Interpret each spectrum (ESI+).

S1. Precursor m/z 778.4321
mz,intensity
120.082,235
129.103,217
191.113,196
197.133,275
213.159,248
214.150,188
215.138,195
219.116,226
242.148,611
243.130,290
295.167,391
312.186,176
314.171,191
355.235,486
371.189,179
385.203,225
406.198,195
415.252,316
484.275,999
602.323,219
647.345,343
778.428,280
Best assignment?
C37H60N7O11+; most likely C37H59N7O11 as [M+H]+. No structure assigned. This scan alone may not settle the call. Eluted at 4.1 min.

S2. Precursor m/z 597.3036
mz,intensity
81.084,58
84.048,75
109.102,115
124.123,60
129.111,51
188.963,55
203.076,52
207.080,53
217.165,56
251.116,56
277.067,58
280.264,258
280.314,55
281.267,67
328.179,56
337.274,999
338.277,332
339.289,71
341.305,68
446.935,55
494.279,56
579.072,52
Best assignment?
Tentatively the lipid LPI 18:2 (C27H49O12P, [M+H]+). This scan alone may not settle the call. Eluted at 6.1 min.

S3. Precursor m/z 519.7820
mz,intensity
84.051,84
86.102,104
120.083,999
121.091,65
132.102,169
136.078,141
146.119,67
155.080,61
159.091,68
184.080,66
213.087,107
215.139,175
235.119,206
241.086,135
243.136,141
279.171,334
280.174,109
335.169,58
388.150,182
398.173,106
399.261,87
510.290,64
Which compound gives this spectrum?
Fragments with one fitting formula: 159.091 C10H11N2+, 132.102 C6H14NO2+. No confident formula. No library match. Eluted at 4.0 min.

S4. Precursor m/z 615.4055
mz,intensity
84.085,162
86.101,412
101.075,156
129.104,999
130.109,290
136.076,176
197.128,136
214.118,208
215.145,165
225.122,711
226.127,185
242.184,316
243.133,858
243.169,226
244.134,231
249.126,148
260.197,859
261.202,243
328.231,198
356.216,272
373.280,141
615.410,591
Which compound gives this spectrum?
Main product ions: 356.216 C17H30N3O5+, 243.169 C12H23N2O3+, 243.133 C11H19N2O4+, 225.122 C11H17N2O3+, 214.118 C9H16N3O3+, 136.076 C8H10NO+. Tentative composition C29H55N6O8+. Eluted at 4.1 min.
Ranked candidates for C29H54N6O8 [M+H]+: CCC(C)C(N)C(=O)NC(CCC(=O)O)C(=O)NC(C(=O)NC(CCCCN)C(=O)NC(C(=O)O)C(C)CC)C(C)CC (in silico) (8%); CC(C)CC(N)C(=O)NC(CCC(=O)O)C(=O)NC(CC(C)C)C(=O)NC(CC(C)C)C(=O)NC(CCCCN)C(=O)O (3%); not listed (89%)

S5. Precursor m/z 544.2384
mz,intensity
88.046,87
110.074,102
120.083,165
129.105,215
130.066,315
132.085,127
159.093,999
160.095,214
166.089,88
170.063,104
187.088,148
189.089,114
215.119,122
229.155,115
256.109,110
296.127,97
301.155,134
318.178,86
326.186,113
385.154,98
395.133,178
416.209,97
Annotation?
Tentative composition C26H34N5O8+. This scan alone may not settle the call. Eluted at 4.2 min.

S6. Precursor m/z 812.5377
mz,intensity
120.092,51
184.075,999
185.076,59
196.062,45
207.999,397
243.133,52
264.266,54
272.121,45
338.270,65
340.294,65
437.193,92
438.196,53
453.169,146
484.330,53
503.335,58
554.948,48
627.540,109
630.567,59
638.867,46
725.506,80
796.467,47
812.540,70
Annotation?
Tentative composition C44H79NO10P+. Eluted at 6.1 min.

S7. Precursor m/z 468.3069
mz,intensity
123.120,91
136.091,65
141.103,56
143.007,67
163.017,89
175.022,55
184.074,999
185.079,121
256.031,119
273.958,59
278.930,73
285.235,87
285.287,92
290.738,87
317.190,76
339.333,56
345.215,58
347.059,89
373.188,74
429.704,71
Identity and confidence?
Tentative composition C22H47NO7P+. Class: Glycerophospholipids. Eluted at 6.0 min.

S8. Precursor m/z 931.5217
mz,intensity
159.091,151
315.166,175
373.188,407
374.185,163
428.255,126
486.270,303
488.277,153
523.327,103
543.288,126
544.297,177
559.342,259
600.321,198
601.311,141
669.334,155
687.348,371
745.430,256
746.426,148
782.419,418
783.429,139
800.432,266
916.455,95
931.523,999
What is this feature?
Fragments: 746.426 C33H60N7O12+, 159.091 C10H11N2+. C44H71N10O12+; most likely C44H70N10O12 as [M+H]+. No structure assigned. Eluted at 4.4 min.

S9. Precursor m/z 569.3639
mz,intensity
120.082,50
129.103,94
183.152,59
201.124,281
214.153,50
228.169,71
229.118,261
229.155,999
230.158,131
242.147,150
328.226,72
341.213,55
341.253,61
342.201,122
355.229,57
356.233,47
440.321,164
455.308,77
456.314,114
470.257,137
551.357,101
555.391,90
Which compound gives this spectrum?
Precursor loses C5H7NO3 to 440.321. Tentative composition C27H49N6O7+. This scan alone may not settle the call. Eluted at 4.6 min.

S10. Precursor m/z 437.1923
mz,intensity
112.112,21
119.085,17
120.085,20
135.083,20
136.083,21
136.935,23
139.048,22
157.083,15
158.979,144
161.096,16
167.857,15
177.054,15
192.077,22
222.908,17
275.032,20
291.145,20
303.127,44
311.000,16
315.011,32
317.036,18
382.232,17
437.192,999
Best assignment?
Tentative composition C24H30NaO6+. This scan alone may not settle the call. Eluted at 6.0 min.

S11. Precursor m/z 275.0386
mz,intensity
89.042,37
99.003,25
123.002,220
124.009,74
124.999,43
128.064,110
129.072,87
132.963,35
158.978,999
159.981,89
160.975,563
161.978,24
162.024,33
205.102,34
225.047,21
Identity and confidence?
Tentative composition C16H13Cl2+. This scan alone may not settle the call. Eluted at 5.1 min.

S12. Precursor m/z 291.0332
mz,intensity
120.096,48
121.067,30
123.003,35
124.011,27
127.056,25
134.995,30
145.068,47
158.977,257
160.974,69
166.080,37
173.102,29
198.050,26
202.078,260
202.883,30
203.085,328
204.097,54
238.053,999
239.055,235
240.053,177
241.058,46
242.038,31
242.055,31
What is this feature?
Reads as metal adduct ion. Eluted at 4.6 min.

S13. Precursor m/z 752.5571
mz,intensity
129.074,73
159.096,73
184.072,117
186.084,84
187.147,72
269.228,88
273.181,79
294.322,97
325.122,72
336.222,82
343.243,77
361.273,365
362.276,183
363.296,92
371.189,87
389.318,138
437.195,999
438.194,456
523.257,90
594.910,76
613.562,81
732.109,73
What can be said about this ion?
Peaks explained: 361.273 C23H37O3+, 343.243 C26H31+, 187.147 C14H19+, 184.072 C5H15NO4P+. Ion formula C43H79NO7P+; adduct and structure open. Some main peaks are unassigned, so the spectrum may be mixed. Eluted at 6.1 min.

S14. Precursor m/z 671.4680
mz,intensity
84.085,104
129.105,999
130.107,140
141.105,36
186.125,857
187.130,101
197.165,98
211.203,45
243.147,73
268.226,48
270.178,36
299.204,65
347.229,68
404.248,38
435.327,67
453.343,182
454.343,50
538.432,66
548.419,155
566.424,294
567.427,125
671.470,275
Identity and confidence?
Fragments: 566.424 C30H56N5O5+, 548.419 C30H54N5O4+, 435.327 C19H43N6O5+, 347.229 C15H31N4O5+, 299.204 C9H27N6O5+, 197.165 C11H21N2O+. C33H63N6O8+; most likely C33H62N6O8 as [M+H]+. No structure assigned. Eluted at 5.9 min.

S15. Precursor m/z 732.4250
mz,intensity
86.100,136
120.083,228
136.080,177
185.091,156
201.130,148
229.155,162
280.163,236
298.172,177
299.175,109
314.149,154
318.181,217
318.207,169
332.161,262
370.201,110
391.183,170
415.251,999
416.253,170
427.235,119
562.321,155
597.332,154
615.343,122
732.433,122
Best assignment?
C36H58N7O9+; most likely C36H57N7O9 as [M+H]+. No structure assigned. This scan alone may not settle the call. Eluted at 4.1 min.

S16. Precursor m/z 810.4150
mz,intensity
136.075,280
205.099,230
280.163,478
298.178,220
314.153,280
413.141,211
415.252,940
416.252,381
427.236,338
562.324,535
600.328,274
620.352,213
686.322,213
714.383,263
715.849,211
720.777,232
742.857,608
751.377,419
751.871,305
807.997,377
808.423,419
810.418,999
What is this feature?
Tentative composition C35H61N7NaO13+. This ion alone may not settle the call. Eluted at 4.2 min.

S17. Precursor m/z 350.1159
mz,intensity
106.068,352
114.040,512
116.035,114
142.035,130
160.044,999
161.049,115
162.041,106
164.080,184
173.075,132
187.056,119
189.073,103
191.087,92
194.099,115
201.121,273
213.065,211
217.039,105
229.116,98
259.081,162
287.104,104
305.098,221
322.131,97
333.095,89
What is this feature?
Main product ions: 213.065 C12H9N2O2+, 173.075 C7H13N2OS+, 106.068 C4H12NS+. Tentative composition C16H20N3O4S+. Eluted at 4.4 min.

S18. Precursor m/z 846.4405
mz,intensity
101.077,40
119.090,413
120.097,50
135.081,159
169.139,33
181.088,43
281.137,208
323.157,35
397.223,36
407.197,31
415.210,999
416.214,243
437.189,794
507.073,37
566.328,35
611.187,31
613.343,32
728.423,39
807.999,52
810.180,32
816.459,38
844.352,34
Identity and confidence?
Tentative composition C48H64NO12+. This ion alone may not settle the call. Eluted at 6.1 min.

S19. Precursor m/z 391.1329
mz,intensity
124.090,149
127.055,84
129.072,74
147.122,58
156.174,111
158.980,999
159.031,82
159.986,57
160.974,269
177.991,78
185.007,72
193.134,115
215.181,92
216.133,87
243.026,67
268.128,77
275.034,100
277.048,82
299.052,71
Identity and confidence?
Peaks explained: 159.031 C6H8ClN2O+, 127.055 C10H7+. C21H25Cl2N2O+; most likely C21H24Cl2N2O as [M+H]+. No structure assigned. Some main peaks are unassigned, so the spectrum may be mixed. Eluted at 5.7 min.

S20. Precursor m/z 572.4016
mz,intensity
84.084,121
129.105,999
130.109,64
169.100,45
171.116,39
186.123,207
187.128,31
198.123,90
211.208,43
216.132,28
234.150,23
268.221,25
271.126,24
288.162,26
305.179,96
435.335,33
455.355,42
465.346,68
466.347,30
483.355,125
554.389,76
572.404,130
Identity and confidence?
Main product ions: 483.355 C25H47N4O5+, 186.123 C8H16N3O2+. C28H54N5O7+; most likely C28H53N5O7 as [M+H]+. No structure assigned. Some main peaks are unassigned, so the spectrum may be mixed. Eluted at 5.7 min.

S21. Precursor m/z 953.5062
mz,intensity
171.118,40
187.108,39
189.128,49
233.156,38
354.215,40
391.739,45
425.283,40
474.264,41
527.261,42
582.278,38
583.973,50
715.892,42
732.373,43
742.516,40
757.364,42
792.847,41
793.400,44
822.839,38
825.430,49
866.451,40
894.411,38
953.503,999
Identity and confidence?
Tentative composition C44H70N10NaO12+. This ion alone may not settle the call. Eluted at 4.4 min.

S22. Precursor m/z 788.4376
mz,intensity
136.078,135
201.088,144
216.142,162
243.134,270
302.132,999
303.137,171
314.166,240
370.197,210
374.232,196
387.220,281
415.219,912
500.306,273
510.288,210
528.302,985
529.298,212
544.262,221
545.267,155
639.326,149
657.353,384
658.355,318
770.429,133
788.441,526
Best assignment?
Precursor loses H2O to 770.429. C35H62N7O13+; most likely C35H61N7O13 as [M+H]+. No structure assigned. Class: Carboxylic acids and derivatives. Eluted at 4.1 min.

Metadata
Organism or sample type: Homo sapiens
Mass spectrometer: maXis
Preparation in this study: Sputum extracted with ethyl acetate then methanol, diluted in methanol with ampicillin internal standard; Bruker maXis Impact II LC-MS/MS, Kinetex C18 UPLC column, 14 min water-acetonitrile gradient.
Extract: ethyl acetate and methanol
Material: sputum
Clinical group: cystic fibrosis
Method: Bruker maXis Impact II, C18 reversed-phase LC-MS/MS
Title: Longitudinal CF Sputum Samples
